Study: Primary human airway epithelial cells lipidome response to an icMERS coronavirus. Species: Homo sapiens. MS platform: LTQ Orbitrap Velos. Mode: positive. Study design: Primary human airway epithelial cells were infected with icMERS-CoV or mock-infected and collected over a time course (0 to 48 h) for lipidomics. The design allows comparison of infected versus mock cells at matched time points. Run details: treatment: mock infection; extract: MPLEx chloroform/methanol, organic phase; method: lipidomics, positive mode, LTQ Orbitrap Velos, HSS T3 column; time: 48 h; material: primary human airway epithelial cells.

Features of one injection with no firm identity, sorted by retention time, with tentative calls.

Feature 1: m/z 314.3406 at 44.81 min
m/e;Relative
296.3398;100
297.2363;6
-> Best ion formula, uncertain: C20H44NO+.

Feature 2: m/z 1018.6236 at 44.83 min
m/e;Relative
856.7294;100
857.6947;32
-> Best ion formula, uncertain: C50H93NNaO18+. This scan alone may not settle the call.

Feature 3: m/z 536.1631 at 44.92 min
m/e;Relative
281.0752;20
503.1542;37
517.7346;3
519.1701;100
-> Reads as siloxane background ion. This scan alone may not settle the call. Confidence 0.93.

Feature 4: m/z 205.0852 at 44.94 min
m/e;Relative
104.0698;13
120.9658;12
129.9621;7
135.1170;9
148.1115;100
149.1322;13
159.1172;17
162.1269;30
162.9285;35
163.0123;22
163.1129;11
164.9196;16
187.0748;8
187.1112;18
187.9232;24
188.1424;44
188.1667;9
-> Best ion formula, uncertain: C12H13O3+. This spectrum alone may not be enough to confirm it.

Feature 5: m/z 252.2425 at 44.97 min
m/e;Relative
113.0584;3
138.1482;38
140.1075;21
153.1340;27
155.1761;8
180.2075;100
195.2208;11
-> Composition C15H30N3+; not identified further. This scan alone may not settle the call. Much of the strong signal is not assigned to this ion.

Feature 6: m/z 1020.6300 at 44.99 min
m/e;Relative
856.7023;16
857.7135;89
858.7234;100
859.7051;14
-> Best ion formula, uncertain: C50H93NNaO18+. What was isolated is the M+2 isotope of that ion.

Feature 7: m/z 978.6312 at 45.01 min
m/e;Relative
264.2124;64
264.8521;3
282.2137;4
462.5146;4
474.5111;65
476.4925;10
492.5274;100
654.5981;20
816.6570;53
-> [M+H-H2O]+ of C50H93NO18; a weak lead is iGb3Cer d18:1/14:0, CCCCCCCCCCCCCC=CC(O)C(COC1OC(CO)C(OC2OC(CO)C(O)C(OC3OC(CO)C(O)C(O)C3O)C2O)C(O)C1O)NC(=O)CCCCCCCCCCCCC or something close to it. Class: Sphingolipids. This scan alone may not settle the call. Confidence 0.52.
Peak assignments: 654.5981 C47H76N+; 816.6570 C46H90NO10+
Structure candidates for C50H93NO18 [M+H-H2O]+, most likely first: CCCCCCCCCCCCCC=CC(O)C(COC1OC(CO)C(OC2OC(CO)C(OC3OC(CO)C(O)C(O)C3O)C(O)C2O)C(O)C1O)NC(=O)CCCCCCCCCCCCC (0.21); iGb3Cer d18:1/14:0, CCCCCCCCCCCCCC=CC(O)C(COC1OC(CO)C(OC2OC(CO)C(O)C(OC3OC(CO)C(O)C(O)C3O)C2O)C(O)C1O)NC(=O)CCCCCCCCCCCCC (0.13); other (0.66)

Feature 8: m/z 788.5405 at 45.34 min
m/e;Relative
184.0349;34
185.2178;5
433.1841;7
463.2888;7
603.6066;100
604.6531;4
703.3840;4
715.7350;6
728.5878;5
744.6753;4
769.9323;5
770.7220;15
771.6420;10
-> Ion C42H79NO10P+, likely [M+NH4]+ of C42H75O10P; structure open. Class: Glycerophospholipids. Confidence 0.88.
Peak assignments: 603.6066 C41H79O2+

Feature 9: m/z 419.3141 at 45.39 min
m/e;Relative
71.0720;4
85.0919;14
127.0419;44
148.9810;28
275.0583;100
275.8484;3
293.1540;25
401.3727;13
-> Composition C26H43O4+; not identified further. This scan alone may not settle the call. Much of the strong signal is not assigned to this ion.

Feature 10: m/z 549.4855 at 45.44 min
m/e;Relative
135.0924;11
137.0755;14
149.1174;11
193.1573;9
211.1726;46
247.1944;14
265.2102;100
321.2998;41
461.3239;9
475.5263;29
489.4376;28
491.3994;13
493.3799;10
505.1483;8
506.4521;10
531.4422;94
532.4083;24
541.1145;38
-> Composition C35H65O4+; not identified further. This scan alone may not settle the call. Much of the strong signal is not assigned to this ion.

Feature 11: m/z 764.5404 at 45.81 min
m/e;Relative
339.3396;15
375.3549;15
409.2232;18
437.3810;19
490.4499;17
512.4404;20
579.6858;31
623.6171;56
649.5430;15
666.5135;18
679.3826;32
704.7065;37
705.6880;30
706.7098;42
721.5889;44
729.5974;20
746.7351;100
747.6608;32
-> Best ion formula, uncertain: C40H79NO10P+. Much of the strong signal is not assigned to this ion.

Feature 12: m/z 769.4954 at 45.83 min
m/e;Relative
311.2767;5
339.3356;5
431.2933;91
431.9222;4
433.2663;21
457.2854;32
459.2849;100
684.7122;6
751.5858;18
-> Best ion formula, uncertain: C40H75NaO10P+. This ion alone may not settle the call.

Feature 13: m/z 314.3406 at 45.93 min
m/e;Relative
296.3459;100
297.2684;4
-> Best ion formula, uncertain: C20H44NO+. This scan alone may not settle the call.

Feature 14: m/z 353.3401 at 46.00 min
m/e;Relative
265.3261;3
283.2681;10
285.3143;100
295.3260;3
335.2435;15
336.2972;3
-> Ion C23H45O2+, likely [M+H]+ of C23H44O2; structure open. This scan alone may not settle the call. Confidence 0.84.
Peak assignments: 285.3143 C19H41O+ loss of C4H4O

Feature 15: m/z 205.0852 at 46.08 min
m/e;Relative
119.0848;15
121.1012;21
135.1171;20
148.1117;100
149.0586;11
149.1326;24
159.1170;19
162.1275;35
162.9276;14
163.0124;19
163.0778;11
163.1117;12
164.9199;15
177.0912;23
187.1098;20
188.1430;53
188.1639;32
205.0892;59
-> Best ion formula, uncertain: C12H13O3+. This spectrum alone may not be enough to confirm it.

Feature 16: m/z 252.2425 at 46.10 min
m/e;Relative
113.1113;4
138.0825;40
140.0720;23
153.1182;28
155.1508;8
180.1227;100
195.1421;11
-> Composition C15H30N3+; not identified further. This scan alone may not settle the call. Much of the strong signal is not assigned to this ion.

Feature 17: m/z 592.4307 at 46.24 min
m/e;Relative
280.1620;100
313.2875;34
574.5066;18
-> Composition C31H63NO7P+; not identified further. This scan alone may not settle the call. Much of the strong signal is not assigned to this ion.

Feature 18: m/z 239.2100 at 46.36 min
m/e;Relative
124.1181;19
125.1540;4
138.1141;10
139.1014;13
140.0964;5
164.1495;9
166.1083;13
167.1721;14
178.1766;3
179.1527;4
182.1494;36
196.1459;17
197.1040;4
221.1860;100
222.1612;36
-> Composition C14H27N2O+; not identified further. This scan alone may not settle the call. Much of the strong signal is not assigned to this ion.

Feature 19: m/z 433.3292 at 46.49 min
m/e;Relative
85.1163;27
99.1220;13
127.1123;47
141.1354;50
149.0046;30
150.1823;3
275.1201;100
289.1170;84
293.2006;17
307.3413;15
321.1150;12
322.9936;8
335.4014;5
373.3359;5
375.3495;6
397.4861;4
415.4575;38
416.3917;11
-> Best ion formula, uncertain: C27H45O4+. Much of the strong signal is not assigned to this ion.

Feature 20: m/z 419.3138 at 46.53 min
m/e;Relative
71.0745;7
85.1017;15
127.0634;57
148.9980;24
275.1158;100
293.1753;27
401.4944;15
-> Composition C26H43O4+; not identified further. This scan alone may not settle the call. Much of the strong signal is not assigned to this ion.

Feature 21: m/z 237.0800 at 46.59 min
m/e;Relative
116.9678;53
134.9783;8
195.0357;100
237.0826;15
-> Reads as calcium adduct ion (CaC8H21O3S+). Confidence 0.93.

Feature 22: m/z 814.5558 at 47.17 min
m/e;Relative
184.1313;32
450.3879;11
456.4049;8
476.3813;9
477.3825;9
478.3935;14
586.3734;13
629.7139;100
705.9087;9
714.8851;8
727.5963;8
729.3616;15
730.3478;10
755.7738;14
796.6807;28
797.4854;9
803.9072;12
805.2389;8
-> Best ion formula, uncertain: C44H81NO10P+. Much of the strong signal is not assigned to this ion.

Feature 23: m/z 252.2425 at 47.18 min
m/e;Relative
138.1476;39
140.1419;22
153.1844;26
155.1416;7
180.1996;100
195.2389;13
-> Composition C15H30N3+; not identified further. This scan alone may not settle the call. Much of the strong signal is not assigned to this ion.

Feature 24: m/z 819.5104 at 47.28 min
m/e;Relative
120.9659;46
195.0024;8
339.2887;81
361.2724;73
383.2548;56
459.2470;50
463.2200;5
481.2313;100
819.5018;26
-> Ion C44H77NaO10P+, likely [M+Na]+ of C44H77O10P; structure open. Confidence 0.73.
Peak assignments: 195.0024 C3H9NaO6P+; 339.2887 C21H39O3+; 361.2724 C23H37O3+; 459.2470 C21H41NaO7P+; 463.2200 C23H37NaO6P+; 481.2313 C23H39NaO7P+

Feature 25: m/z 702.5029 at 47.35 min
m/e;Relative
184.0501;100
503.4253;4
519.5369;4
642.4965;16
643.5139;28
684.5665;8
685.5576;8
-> Composition C38H73NO8P+; not identified further. This scan alone may not settle the call.
